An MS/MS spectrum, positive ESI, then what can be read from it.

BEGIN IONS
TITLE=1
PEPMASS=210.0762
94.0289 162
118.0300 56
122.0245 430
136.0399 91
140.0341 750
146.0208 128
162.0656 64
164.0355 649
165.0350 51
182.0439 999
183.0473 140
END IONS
Likely formula C10H11NO4 ([M+H]+, ion C10H12NO4+). Confidence 0.90. Observed at 4.9 min.
Peak formulas, by exact mass: 94.0289: C5H4NO+; 122.0245: C6H4NO2+ (C4H8O2 lost); 136.0399: C7H6NO2+ (C3H6O2 lost); 140.0341: C6H6NO3+ (C4H6O lost); 182.0439: C8H8NO4+ (C2H4 lost)

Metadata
Source given for the study: food metagenome
Acquired on: maXis
Sample: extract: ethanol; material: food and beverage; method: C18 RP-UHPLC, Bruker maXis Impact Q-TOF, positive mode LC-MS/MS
Study: Global Foodomics dataset 3500
